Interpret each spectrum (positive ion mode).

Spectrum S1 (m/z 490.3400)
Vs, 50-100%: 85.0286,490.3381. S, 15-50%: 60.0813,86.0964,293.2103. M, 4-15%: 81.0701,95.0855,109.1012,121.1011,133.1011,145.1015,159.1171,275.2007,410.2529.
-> A weak lead: CAR 18:1;O4, C25H47NO8, [M+H]+. (p = 0.84). tR 3.2 min.
Peak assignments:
- 490.3381 C25H48NO8+ precursor
- 410.2529 C22H36NO6+
- 159.1171 C12H15+
- 145.1015 C11H13+
- 133.1011 C10H13+
- 121.1011 C9H13+
- 109.1012 C8H13+
- 95.0855 C7H11+
- 86.0964 C5H12N+
- 85.0286 C4H5O2+
- 81.0701 C6H9+
- 60.0813 C3H10N+

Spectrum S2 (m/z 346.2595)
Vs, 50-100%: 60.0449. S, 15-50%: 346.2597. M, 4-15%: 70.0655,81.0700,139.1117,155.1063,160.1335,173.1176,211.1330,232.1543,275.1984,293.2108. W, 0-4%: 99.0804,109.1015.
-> Ion formula probably C18H36NO5+. This scan alone may not settle the call. (p = 0.84). tR 3.2 min.
Peak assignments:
- 346.2597 C18H36NO5+ precursor
- 293.2108 C18H29O3+
- 232.1543 C11H22NO4+
- 173.1176 C9H17O3+
- 160.1335 C8H18NO2+
- 155.1063 C9H15O2+
- 139.1117 C9H15O+
- 81.0700 C6H9+

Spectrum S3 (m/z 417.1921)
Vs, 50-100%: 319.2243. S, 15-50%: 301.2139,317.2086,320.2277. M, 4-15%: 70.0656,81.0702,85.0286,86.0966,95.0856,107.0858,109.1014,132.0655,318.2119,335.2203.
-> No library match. No confident formula. By mass alone: 132.0655 C5H10NO3+, 109.1014 C8H13+, 107.0858 C8H11+, 95.0856 C7H11+, 86.0966 C5H12N+, 85.0286 C4H5O2+, 81.0702 C6H9+, 70.0656 C4H8N+. tR 3.3 min.

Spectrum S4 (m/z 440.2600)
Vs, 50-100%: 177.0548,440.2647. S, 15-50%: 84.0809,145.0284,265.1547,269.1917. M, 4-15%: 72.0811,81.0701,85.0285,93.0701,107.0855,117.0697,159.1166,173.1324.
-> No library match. No confident formula. By mass alone: 173.1324 C13H17+, 159.1166 C12H15+, 117.0697 C9H9+, 107.0855 C8H11+, 93.0701 C7H9+, 85.0285 C4H5O2+, 84.0809 C5H10N+, 81.0701 C6H9+, 72.0811 C4H10N+. Possible markers: 84.0809 (lysine or pipecolate immonium). tR 3.3 min.

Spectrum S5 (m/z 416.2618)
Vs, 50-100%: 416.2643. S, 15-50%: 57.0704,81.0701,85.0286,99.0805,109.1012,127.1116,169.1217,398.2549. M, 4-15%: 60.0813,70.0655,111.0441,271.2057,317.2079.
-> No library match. Ranked ion formulas (unconfirmed): C21H38NO7+, score 0.78. If right, neutral C21H37NO7, [M+H]+. Assuming C21H38NO7+: fragment formulas: 398.2549 C21H36NO6+, 271.2057 C19H27O+, 169.1217 C10H17O2+, 127.1116 C8H15O+, 111.0441 C6H7O2+, 109.1012 C8H13+, 99.0805 C6H11O+, 85.0286 C4H5O2+, 81.0701 C6H9+, 70.0655 C4H8N+, 60.0813 C3H10N+, 57.0704 C4H9+. tR 3.3 min.

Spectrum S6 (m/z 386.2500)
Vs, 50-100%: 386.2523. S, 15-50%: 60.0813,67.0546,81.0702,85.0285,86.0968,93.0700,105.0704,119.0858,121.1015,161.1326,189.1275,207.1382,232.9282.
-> A weak lead: CAR 13:2;O2, C20H35NO6, [M+H]+. (p = 0.51). tR 3.3 min.
Peak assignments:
- 386.2523 C20H36NO6+ precursor
- 207.1382 C13H19O2+
- 189.1275 C13H17O+
- 161.1326 C12H17+
- 121.1015 C9H13+
- 119.0858 C9H11+
- 105.0704 C8H9+
- 93.0700 C7H9+
- 86.0968 C5H12N+
- 85.0285 C4H5O2+
- 81.0702 C6H9+
- 67.0546 C5H7+
- 60.0813 C3H10N+

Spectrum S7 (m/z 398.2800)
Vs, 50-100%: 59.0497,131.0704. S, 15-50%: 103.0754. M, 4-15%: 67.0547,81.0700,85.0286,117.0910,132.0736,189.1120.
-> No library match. No confident formula. By mass alone: 85.0286 C4H5O2+, 81.0700 C6H9+, 59.0497 C3H7O+. tR 3.3 min.

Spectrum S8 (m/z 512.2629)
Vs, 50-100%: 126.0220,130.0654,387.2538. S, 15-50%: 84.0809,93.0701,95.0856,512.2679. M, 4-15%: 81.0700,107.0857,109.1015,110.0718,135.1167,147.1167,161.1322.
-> C26H42NO7S+; most likely C26H41NO7S as [M+H]+. No structure assigned. (p = 0.87). tR 3.4 min.
Peak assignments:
- 512.2679 C26H42NO7S+ precursor
- 161.1322 C12H17+
- 147.1167 C11H15+
- 135.1167 C10H15+
- 130.0654 C9H8N+
- 126.0220 C2H8NO3S+
- 109.1015 C8H13+
- 107.0857 C8H11+
- 95.0856 C7H11+
- 93.0701 C7H9+
- 84.0809 C5H10N+
- 81.0700 C6H9+

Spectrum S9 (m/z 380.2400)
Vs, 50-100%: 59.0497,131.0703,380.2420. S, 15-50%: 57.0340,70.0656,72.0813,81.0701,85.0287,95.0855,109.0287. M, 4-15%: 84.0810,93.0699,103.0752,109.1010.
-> Ion formula probably C21H34NO5+. (p = 0.72). tR 3.4 min.
Peak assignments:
- 380.2420 C21H34NO5+ precursor
- 131.0703 C6H11O3+
- 109.1010 C8H13+
- 109.0287 C6H5O2+
- 103.0752 C5H11O2+
- 95.0855 C7H11+
- 93.0699 C7H9+
- 85.0287 C4H5O2+
- 84.0810 C5H10N+
- 81.0701 C6H9+
- 72.0813 C4H10N+
- 70.0656 C4H8N+
- 59.0497 C3H7O+
- 57.0340 C3H5O+

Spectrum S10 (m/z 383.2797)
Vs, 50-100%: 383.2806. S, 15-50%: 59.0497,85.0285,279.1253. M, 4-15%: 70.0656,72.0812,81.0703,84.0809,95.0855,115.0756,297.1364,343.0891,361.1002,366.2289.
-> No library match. No confident formula. By mass alone: 95.0855 C7H11+, 85.0285 C4H5O2+, 84.0809 C5H10N+, 81.0703 C6H9+, 72.0812 C4H10N+, 70.0656 C4H8N+, 59.0497 C3H7O+. Possible markers: 84.0809 (lysine or pipecolate immonium), 70.0656 (proline immonium). tR 3.4 min.

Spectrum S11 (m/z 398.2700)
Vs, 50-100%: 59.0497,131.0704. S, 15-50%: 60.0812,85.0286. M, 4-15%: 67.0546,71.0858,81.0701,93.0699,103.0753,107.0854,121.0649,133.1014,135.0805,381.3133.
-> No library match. Ranked ion formulas (unconfirmed): C25H36NO3+, score 0.59. If right, neutral C25H35NO3, [M+H]+. Assuming C25H36NO3+: main product ions: 135.0805 C9H11O+, 133.1014 C10H13+, 131.0704 C6H11O3+, 121.0649 C8H9O+, 107.0854 C8H11+, 103.0753 C5H11O2+, 93.0699 C7H9+, 85.0286 C4H5O2+, 81.0701 C6H9+, 71.0858 C5H11+, 67.0546 C5H7+, 60.0812 C3H10N+, 59.0497 C3H7O+. tR 3.4 min.

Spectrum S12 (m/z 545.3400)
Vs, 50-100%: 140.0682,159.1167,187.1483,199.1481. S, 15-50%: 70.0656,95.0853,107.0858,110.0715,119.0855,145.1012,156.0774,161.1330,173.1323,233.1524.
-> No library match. No confident formula. By mass alone: 173.1323 C13H17+, 161.1330 C12H17+, 159.1167 C12H15+, 145.1012 C11H13+, 119.0855 C9H11+, 107.0858 C8H11+, 95.0853 C7H11+, 70.0656 C4H8N+. Possible markers: 70.0656 (proline immonium). tR 3.4 min.

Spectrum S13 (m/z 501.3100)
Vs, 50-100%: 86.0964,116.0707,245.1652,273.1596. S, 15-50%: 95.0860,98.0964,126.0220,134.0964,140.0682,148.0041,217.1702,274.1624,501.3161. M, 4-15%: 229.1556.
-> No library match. No confident formula. By mass alone: 134.0964 C9H12N+, 116.0707 C5H10NO2+, 98.0964 C6H12N+, 95.0860 C7H11+, 86.0964 C5H12N+. Possible markers: 86.0964 (leucine or isoleucine immonium). tR 3.4 min.

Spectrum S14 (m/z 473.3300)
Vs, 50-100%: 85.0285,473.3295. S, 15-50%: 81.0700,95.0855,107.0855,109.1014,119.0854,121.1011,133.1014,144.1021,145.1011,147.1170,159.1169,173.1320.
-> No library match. No confident formula. By mass alone: 159.1169 C12H15+, 147.1170 C11H15+, 145.1011 C11H13+, 133.1014 C10H13+, 121.1011 C9H13+, 119.0854 C9H11+, 109.1014 C8H13+, 107.0855 C8H11+, 95.0855 C7H11+, 85.0285 C4H5O2+, 81.0700 C6H9+. tR 3.4 min.

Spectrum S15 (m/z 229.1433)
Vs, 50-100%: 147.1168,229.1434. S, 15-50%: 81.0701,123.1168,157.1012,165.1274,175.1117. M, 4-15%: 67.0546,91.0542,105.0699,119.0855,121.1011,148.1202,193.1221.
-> Likely the lipid FA 12:2;O2 (C12H20O4, [M+H]+). (p = 0.77). tR 3.5 min.
Peak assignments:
- 229.1434 C12H21O4+ precursor
- 193.1221 C12H17O2+
- 175.1117 C12H15O+
- 165.1274 C11H17O+
- 157.1012 C12H13+
- 147.1168 C11H15+
- 123.1168 C9H15+
- 121.1011 C9H13+
- 119.0855 C9H11+
- 105.0699 C8H9+
- 91.0542 C7H7+
- 81.0701 C6H9+
- 67.0546 C5H7+

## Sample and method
Organism or sample type: Mus musculus
Acquired on: Q Exactive
Preparation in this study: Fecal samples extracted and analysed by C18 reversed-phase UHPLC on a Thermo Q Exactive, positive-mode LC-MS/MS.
Treatment: sleep disruption
Latitude and longitude as deposited: 42.06 N, 87.67 W
Strain: C57BL/6N
Medium: regular chow diet
Time: day 4 of sleep disruption
Method: C18 RP UHPLC, Q Exactive, positive mode
Material: feces
Title: ONR MouseStudy
